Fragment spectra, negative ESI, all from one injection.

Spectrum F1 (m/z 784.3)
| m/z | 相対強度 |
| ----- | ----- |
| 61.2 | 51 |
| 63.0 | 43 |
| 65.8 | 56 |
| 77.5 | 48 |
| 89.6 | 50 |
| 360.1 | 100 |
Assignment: Composition C43H50N3O11-; not identified further. A better scan would help confirm this.

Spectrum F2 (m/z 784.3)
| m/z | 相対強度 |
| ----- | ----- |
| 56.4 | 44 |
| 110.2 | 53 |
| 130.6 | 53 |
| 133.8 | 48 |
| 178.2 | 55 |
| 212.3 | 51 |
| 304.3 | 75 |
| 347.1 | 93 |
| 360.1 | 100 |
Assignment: [M-H]- of C43H51N3O11; probably Rifaximin, COC1C=COC2(C)Oc3c(C)c(O)c4c(O)c(c5c(nc6cc(C)ccn65)c4c3C2=O)NC(=O)C(C)=CC=CC(C)C(O)C(C)C(O)C(C)C(OC(C)=O)C1C or a near isomer.

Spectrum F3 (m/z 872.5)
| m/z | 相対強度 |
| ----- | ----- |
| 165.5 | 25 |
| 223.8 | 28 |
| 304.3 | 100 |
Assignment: Composition C43H70NO17-; not identified further. A better scan would help confirm this.

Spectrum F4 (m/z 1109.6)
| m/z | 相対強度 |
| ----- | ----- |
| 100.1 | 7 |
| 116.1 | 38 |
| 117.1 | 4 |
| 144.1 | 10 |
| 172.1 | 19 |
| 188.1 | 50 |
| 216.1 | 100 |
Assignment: [M-H]- of C54H90N6O18; best candidate, uncertain: valinomycin, CC1OC(=O)C(C(C)C)N=C(O)C(C(C)C)OC(=O)C(C(C)C)N=C(O)C(C)OC(=O)C(C(C)C)N=C(O)C(C(C)C)OC(=O)C(C(C)C)N=C(O)C(C)OC(=O)C(C(C)C)N=C(O)C(C(C)C)OC(=O)C(C(C)C)N=C1O.
Candidates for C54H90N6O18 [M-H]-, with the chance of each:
valinomycin, CC1OC(=O)C(C(C)C)N=C(O)C(C(C)C)OC(=O)C(C(C)C)N=C(O)C(C)OC(=O)C(C(C)C)N=C(O)C(C(C)C)OC(=O)C(C(C)C)N=C(O)C(C)OC(=O)C(C(C)C)N=C(O)C(C(C)C)OC(=O)C(C(C)C)N=C1O: 0.52
CC1OC(=O)C(C(C)C)NC(=O)C(C(C)C)NC(=O)C(C(C)C)OC(=O)C(C)OC(=O)C(C(C)C)NC(=O)C(C(C)C)OC(=O)C(C(C)C)NC(=O)C(C)OC(=O)C(C(C)C)NC(=O)C(C(C)C)OC(=O)C(C(C)C)NC1=O: 0.09
CC1NC(=O)C(C(C)C)OC(=O)C(C(C)C)NC(=O)C(C(C)C)OC(=O)C(C)NC(=O)C(C(C)C)OC(=O)C(C(C)C)NC(=O)C(C(C)C)OC(=O)C(C)NC(=O)C(C(C)C)OC(=O)C(C(C)C)NC(=O)C(C(C)C)OC1=O (in silico): 0.09
not listed: 0.30

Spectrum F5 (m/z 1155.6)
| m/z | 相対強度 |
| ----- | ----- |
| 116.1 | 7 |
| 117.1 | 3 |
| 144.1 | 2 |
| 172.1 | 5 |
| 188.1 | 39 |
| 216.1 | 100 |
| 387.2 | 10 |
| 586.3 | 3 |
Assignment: C55H91N6O20-; most likely C54H90N6O18 as [M+HCOO]-. No structure assigned.
Candidates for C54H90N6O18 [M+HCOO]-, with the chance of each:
valinomycin, CC1OC(=O)C(C(C)C)N=C(O)C(C(C)C)OC(=O)C(C(C)C)N=C(O)C(C)OC(=O)C(C(C)C)N=C(O)C(C(C)C)OC(=O)C(C(C)C)N=C(O)C(C)OC(=O)C(C(C)C)N=C(O)C(C(C)C)OC(=O)C(C(C)C)N=C1O: 0.26
CC1OC(=O)C(C(C)C)NC(=O)C(C(C)C)NC(=O)C(C(C)C)OC(=O)C(C)OC(=O)C(C(C)C)NC(=O)C(C(C)C)OC(=O)C(C(C)C)NC(=O)C(C)OC(=O)C(C(C)C)NC(=O)C(C(C)C)OC(=O)C(C(C)C)NC1=O: 0.07
not listed: 0.67

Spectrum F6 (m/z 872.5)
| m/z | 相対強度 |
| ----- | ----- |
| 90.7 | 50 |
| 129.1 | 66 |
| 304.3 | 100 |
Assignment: Tentative composition C43H70NO17-. A better scan would help confirm this.
